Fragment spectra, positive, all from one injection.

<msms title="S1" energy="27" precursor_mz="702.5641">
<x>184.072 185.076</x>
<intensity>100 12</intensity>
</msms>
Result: Likely the lipid SM 34:2;O2 (C39H77N2O6P, [M+H]+). The selected precursor is its M+1 isotope peak. Confidence 0.80. tR 11.0 min.

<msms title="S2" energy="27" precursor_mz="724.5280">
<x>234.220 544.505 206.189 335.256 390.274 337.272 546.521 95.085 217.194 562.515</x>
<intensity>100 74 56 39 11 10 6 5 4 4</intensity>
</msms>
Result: Ion formula probably C41H75NO7P+. Confidence 0.55. The spectrum may be mixed. tR 11.0 min.
Peak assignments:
  95.085 = C7H11+
  206.189 = C14H24N+
  217.194 = C16H25+
  234.220 = C16H28N+
  335.256 = C21H35O3+
  337.272 = C21H37O3+
  544.505 = C36H66NO2+
  546.521 = C36H68NO2+
  562.515 = C36H68NO3+

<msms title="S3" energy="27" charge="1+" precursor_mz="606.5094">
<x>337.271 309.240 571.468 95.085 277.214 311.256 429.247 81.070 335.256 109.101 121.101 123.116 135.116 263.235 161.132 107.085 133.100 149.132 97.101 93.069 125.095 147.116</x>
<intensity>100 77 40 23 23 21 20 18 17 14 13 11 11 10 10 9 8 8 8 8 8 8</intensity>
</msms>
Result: Ion formula probably C37H68NO5+. tR 11.0 min.
Peak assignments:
  81.070 = C6H9+
  93.069 = C7H9+
  95.085 = C7H11+
  97.101 = C7H13+
  107.085 = C8H11+
  109.101 = C8H13+
  121.101 = C9H13+
  123.116 = C9H15+
  125.095 = C8H13O+
  133.100 = C10H13+
  135.116 = C10H15+
  147.116 = C11H15+
  149.132 = C11H17+
  161.132 = C12H17+
  263.235 = C18H31O+
  277.214 = C18H29O2+
  309.240 = C19H33O3+
  311.256 = C19H35O3+
  335.256 = C21H35O3+
  337.271 = C21H37O3+
  571.468 = C37H63O4+

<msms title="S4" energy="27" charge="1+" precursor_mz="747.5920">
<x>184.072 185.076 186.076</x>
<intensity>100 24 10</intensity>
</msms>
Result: Likely the lipid SM 36:2;O3 (C41H81N2O7P, [M+H]+). The selected precursor is its M+2 isotope peak. Confidence 0.70. tR 11.0 min.

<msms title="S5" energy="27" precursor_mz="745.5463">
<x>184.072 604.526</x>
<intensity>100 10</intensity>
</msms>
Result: Ion formula probably C40H78N2O8P+. Another ion of the same compound would help confirm this. Confidence 0.69. The spectrum may be mixed. tR 11.0 min.
Peak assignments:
  184.072 = C5H15NO4P+
  604.526 = C38H70NO4+

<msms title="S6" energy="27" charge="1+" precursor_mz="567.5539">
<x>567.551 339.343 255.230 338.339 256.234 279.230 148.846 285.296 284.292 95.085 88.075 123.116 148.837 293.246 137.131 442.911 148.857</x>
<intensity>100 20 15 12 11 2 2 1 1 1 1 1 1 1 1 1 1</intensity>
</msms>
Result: Ion formula probably C36H72NO3+. The selected precursor is its M+1 isotope peak. tR 11.1 min.

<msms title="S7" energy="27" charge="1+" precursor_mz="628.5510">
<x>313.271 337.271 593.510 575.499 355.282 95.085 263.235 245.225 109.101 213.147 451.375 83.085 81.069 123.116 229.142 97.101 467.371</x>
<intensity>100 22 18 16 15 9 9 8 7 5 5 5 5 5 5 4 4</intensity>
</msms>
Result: Likely formula C37H70O6 ([M+NH4]+, ion C37H74NO6+). Confidence 0.99. tR 11.1 min.
Peak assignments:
  81.069 = C6H9+
  83.085 = C6H11+
  95.085 = C7H11+
  97.101 = C7H13+
  109.101 = C8H13+
  123.116 = C9H15+
  213.147 = C12H21O3+
  229.142 = C12H21O4+
  245.225 = C18H29+
  263.235 = C18H31O+
  313.271 = C19H37O3+
  337.271 = C21H37O3+
  355.282 = C21H39O4+
  575.499 = C37H67O4+
  593.510 = C37H69O5+

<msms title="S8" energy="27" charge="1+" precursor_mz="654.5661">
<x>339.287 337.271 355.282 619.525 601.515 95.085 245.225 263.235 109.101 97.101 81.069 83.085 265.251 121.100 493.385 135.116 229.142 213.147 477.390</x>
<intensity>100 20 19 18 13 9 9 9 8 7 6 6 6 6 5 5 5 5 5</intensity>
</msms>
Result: Ion formula probably C39H76NO6+. tR 11.1 min.
Peak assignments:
  81.069 = C6H9+
  83.085 = C6H11+
  95.085 = C7H11+
  97.101 = C7H13+
  109.101 = C8H13+
  121.100 = C9H13+
  135.116 = C10H15+
  213.147 = C12H21O3+
  229.142 = C12H21O4+
  245.225 = C18H29+
  263.235 = C18H31O+
  265.251 = C18H33O+
  337.271 = C21H37O3+
  339.287 = C21H39O3+
  355.282 = C21H39O4+
  601.515 = C39H69O4+
  619.525 = C39H71O5+

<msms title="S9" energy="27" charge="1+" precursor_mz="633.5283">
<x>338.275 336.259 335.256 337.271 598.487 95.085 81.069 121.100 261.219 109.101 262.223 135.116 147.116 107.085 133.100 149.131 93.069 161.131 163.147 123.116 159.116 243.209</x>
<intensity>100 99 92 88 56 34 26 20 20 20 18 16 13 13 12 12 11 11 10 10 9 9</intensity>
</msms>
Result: Ion formula C39H70NO5+; adduct and structure open. Likely class: Glycerolipids. The selected precursor is its M+1 isotope peak. Confidence 0.98. tR 11.1 min.

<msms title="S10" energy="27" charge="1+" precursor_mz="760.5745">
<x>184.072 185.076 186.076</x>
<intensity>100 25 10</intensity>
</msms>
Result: Likely the lipid PC 34:2 (C42H80NO8P, [M+H]+). The selected precursor is its M+2 isotope peak. Confidence 0.87. tR 11.2 min.

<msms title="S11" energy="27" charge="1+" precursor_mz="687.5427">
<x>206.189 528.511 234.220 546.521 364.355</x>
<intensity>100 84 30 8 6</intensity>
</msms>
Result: Likely the lipid PE-Cer 36:2;O2 (C38H75N2O6P, [M+H]+). Confidence 0.79. tR 11.2 min.
Peak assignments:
  206.189 = C14H24N+
  234.220 = C16H28N+
  364.355 = C24H46NO+
  528.511 = C36H66NO+
  546.521 = C36H68NO2+

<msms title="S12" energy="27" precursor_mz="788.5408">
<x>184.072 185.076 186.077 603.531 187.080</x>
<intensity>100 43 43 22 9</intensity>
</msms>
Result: Likely formula C42H78NO10P ([M+H]+, ion C42H79NO10P+). Likely class: Glycerophospholipids. This scan alone may not settle the call. Confidence 0.93. The spectrum may be mixed. tR 11.2 min.
Peak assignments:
  184.072 = C5H15NO4P+
  186.077 = C8H12NO4+
  603.531 = C39H71O4+

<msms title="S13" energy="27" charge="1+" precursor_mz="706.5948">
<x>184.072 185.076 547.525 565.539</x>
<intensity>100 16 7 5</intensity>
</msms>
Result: Ion formula probably C39H82N2O6P+. The selected precursor is its M+1 isotope peak. Confidence 0.85. tR 11.2 min.

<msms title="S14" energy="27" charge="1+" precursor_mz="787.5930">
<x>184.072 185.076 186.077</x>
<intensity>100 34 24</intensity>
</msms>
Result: Ion formula probably C43H84N2O8P+. Another ion of the same compound would help confirm this. Confidence 0.83. tR 11.2 min.
Peak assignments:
  184.072 = C5H15NO4P+

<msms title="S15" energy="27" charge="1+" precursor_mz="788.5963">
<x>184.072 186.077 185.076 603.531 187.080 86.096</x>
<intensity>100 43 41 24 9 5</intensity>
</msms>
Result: Ion formula probably C42H83N3O8P+. Another ion of the same compound would help confirm this. Confidence 0.62. tR 11.2 min.
Peak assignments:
  86.096 = C5H12N+

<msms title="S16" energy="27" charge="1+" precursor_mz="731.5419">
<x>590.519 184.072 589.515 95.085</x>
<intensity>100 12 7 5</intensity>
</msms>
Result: Ion formula C40H77NO8P+; adduct and structure open. The selected precursor is its M+1 isotope peak. Confidence 0.92. tR 11.3 min.

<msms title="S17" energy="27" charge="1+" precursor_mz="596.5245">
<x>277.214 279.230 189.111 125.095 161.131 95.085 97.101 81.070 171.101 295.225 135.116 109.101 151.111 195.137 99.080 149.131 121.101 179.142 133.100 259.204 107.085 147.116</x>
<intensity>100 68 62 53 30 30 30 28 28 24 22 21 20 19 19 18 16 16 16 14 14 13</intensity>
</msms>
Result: Ion formula probably C36H70NO5+. This spectrum alone may not be enough to confirm it. Confidence 0.77. tR 11.3 min.
Peak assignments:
  81.070 = C6H9+
  95.085 = C7H11+
  97.101 = C7H13+
  99.080 = C6H11O+
  107.085 = C8H11+
  109.101 = C8H13+
  121.101 = C9H13+
  125.095 = C8H13O+
  133.100 = C10H13+
  135.116 = C10H15+
  147.116 = C11H15+
  149.131 = C11H17+
  151.111 = C10H15O+
  161.131 = C12H17+
  171.101 = C9H15O3+
  179.142 = C12H19O+
  189.111 = C9H17O4+
  195.137 = C12H19O2+
  259.204 = C18H27O+
  277.214 = C18H29O2+
  279.230 = C18H31O2+
  295.225 = C18H31O3+

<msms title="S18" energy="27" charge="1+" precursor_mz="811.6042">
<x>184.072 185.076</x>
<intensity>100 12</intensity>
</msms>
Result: Lipid PC 38:4 (C46H84NO8P, [M+H]+); chains and positions are not fixed. The selected precursor is its M+1 isotope peak. Confidence 0.91. tR 11.3 min.

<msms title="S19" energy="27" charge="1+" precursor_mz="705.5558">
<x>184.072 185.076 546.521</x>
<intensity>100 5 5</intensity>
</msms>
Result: Likely formula C38H77N2O7P ([M+H]+, ion C38H78N2O7P+). Confidence 0.74. The spectrum may be mixed. tR 11.3 min.
Peak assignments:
  184.072 = C5H15NO4P+
  546.521 = C36H68NO2+

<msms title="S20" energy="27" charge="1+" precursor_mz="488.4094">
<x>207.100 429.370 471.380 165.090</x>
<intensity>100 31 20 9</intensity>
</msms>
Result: [M+NH4]+ of C31H50O3; a weak lead is C=C(C)CCCC(C)CCCC(C)CCCC1(C)CCc2c(C)c(OC(C)=O)c(C)c(C)c2O1 or something close to it. Likely class: Prenol lipids. Confidence 0.51. tR 11.4 min.
Peak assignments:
  165.090 = C10H13O2+
  207.100 = C12H15O3+
  429.370 = C29H49O2+
  471.380 = C31H51O3+
Structure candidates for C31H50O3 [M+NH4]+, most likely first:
  C=C(C)CCCC(C)CCCC(C)CCCC1(C)CCc2c(C)c(OC(C)=O)c(C)c(C)c2O1 (0.51)
  CCCCCCCCCCCCCC=CCC1(C)CCc2c(C)c(OC(C)=O)c(C)c(C)c2O1 (0.07)
  none of these (0.42)

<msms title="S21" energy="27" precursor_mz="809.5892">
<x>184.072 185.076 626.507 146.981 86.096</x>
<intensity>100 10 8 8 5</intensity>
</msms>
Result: Tentatively the lipid PC 38:5 (C46H82NO8P, [M+H]+). The selected precursor is its M+1 isotope peak. Confidence 0.52. tR 11.4 min.

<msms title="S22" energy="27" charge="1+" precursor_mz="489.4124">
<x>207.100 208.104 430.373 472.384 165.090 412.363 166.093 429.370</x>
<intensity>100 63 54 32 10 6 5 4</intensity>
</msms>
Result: Likely formula C31H50O3 ([M+NH4]+, ion C31H54NO3+). The selected precursor is its M+1 isotope peak. Confidence 0.92. tR 11.4 min.

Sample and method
Organism or sample type: Helicoverpa armigera
Mass spectrometer: Thermo Fusion Tribrid Orbitrap
Material: whole larvae
Treatment: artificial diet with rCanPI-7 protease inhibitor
Medium: artificial diet
Time: mid response (12-24 h)
Method: positive mode
This injection: sample source: Mid
Study: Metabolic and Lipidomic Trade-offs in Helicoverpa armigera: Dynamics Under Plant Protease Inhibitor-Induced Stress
